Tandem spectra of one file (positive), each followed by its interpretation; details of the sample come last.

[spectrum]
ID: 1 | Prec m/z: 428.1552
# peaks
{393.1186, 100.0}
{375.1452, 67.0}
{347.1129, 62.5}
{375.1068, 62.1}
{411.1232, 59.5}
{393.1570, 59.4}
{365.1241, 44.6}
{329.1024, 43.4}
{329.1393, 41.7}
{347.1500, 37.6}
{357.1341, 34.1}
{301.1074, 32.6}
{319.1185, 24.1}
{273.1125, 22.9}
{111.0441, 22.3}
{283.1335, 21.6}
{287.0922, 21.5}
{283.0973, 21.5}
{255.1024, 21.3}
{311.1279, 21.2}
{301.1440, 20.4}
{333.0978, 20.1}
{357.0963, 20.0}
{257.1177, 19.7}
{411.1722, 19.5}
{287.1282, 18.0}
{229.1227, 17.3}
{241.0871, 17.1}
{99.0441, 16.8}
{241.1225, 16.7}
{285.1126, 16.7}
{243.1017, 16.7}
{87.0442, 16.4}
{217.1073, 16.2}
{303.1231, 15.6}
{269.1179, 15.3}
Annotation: Precursor loses H2O + NH3 to 393.1186. C19H26NO10+; most likely C19H22O10 as [M+NH4]+. No structure assigned. Estimated probability 0.89. Elutes at 221 s.

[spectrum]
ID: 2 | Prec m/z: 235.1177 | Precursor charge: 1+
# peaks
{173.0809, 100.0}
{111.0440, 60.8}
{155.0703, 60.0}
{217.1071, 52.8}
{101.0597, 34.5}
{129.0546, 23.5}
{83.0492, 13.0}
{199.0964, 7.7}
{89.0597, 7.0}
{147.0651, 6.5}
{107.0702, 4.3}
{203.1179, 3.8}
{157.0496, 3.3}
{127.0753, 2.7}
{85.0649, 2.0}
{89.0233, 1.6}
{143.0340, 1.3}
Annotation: Precursor loses H2O to 217.1071. [M+H]+ of C10H18O6; best candidate, uncertain: 6-[2-(2-hydroxyethoxy)ethoxy]-6-oxohexanoic acid, O=C(O)CCCCC(=O)OCCOCCO. Likely class: Hydroxy acids and derivatives. Estimated probability 0.53. Elutes at 212 s.
Structure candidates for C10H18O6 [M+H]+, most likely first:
53% 6-[2-(2-hydroxyethoxy)ethoxy]-6-oxohexanoic acid, O=C(O)CCCCC(=O)OCCOCCO
18% bis(2-hydroxyethyl) hexanedioate, O=C(CCCCC(=O)OCCO)OCCO
29% other

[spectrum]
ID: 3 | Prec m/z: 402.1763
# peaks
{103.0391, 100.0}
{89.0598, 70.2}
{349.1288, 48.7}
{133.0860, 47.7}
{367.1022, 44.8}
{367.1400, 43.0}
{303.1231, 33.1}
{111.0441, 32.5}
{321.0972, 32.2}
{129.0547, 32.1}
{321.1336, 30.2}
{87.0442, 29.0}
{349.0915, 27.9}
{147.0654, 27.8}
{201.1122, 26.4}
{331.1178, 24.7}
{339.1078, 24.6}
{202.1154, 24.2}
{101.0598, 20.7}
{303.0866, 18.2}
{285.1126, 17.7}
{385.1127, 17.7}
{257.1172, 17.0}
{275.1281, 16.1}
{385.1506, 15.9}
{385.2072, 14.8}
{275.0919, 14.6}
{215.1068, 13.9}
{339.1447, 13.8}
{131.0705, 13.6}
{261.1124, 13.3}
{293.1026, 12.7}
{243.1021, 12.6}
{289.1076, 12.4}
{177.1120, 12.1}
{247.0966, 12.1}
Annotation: Precursor loses NH3 to 385.1506, H2O + NH3 to 367.1400. C18H28NO9+; most likely C18H24O9 as [M+NH4]+. No structure assigned. A better scan would help confirm this. Estimated probability 0.90. Elutes at 213 s.

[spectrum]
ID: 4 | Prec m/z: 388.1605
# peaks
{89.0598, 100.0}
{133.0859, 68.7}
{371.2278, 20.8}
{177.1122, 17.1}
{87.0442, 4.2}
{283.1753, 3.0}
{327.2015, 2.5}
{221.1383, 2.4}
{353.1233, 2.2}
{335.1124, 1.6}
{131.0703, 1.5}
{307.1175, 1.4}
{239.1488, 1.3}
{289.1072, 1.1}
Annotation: C17H26NO9+; most likely C17H22O9 as [M+NH4]+. No structure assigned. Estimated probability 0.87. Elutes at 218 s.

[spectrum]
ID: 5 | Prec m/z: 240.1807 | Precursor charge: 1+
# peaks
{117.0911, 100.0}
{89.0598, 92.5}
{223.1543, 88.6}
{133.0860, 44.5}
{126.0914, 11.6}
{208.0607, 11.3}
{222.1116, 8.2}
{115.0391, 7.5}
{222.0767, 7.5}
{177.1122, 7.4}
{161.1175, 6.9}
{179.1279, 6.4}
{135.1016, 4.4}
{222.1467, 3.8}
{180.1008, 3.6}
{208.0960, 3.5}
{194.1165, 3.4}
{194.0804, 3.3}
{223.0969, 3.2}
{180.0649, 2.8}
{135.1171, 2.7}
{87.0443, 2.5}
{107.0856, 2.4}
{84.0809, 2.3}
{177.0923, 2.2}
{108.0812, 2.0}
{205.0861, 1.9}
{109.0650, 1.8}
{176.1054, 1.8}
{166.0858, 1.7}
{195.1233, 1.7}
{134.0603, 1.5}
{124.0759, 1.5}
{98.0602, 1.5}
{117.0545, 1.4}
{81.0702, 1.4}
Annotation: Precursor loses NH3 to 223.1543. [M+NH4]+ of C10H22O5; best candidate, uncertain: 3,6,9,12-Tetraoxatetradecan-1-ol, CCOCCOCCOCCOCCO. Estimated probability 0.67. Elutes at 221 s.
Structure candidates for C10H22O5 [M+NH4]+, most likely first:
67% 3,6,9,12-Tetraoxatetradecan-1-ol, CCOCCOCCOCCOCCO
33% other

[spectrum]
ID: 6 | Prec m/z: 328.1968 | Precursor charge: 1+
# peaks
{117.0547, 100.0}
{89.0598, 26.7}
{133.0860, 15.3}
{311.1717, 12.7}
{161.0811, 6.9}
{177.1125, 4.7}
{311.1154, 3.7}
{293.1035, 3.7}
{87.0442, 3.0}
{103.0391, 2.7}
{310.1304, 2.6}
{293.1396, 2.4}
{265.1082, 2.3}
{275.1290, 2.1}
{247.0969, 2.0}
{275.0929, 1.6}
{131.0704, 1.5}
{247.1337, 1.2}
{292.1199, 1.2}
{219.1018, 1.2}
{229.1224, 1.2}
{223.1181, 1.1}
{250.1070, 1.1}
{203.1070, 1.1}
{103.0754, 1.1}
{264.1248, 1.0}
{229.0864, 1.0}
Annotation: Peaks explained: 161.0811 C7H13O4+, 133.0860 C6H13O3+, 117.0547 C5H9O3+, 89.0598 C4H9O2+. Tentatively COC(=O)COCCOCCOCCOCCOCCO or a related isomer (C13H26O8, [M+NH4]+). Estimated probability 0.52. Elutes at 220 s.
Structure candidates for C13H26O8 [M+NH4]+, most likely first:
24% COC(=O)COCCOCCOCCOCCOCCO
76% other

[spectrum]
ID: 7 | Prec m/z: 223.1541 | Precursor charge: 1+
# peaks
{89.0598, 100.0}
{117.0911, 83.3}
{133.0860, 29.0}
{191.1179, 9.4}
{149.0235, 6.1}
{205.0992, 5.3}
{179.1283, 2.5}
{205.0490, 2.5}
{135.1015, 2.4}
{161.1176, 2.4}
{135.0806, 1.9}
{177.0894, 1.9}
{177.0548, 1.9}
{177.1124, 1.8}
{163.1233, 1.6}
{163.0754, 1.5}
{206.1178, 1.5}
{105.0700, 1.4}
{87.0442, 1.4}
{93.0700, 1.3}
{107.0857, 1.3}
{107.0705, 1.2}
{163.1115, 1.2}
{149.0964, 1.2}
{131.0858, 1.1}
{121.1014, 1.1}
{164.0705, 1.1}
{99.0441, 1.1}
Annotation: [M+H]+ of C10H22O5; best candidate, uncertain: 3,6,9,12-Tetraoxatetradecan-1-ol, CCOCCOCCOCCOCCO. Estimated probability 0.57. Elutes at 211 s.
Structure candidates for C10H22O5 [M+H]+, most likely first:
57% 3,6,9,12-Tetraoxatetradecan-1-ol, CCOCCOCCOCCOCCO
43% other

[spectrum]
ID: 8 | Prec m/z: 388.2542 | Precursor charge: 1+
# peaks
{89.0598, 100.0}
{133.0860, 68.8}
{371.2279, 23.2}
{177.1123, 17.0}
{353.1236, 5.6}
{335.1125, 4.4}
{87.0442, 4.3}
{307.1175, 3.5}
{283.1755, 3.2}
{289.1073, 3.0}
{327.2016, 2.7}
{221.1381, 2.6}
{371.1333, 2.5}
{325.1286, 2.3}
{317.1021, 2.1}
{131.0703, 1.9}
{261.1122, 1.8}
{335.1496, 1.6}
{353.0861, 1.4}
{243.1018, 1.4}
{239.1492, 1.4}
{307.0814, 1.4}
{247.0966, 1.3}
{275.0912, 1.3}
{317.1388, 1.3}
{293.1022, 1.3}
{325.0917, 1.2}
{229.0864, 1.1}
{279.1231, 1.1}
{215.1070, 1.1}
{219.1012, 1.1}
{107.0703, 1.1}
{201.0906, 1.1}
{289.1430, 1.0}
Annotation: Precursor loses NH3 to 371.2279. Likely Octaethylene glycol, OCCOCCOCCOCCOCCOCCOCCOCCO (C16H34O9, [M+NH4]+). Estimated probability 0.89. Elutes at 215 s.
Structure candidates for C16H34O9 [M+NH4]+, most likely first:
89% Octaethylene glycol, OCCOCCOCCOCCOCCOCCOCCOCCO
11% other

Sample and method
Source given for the study: environmental samples
Instrument: Q Exactive
Study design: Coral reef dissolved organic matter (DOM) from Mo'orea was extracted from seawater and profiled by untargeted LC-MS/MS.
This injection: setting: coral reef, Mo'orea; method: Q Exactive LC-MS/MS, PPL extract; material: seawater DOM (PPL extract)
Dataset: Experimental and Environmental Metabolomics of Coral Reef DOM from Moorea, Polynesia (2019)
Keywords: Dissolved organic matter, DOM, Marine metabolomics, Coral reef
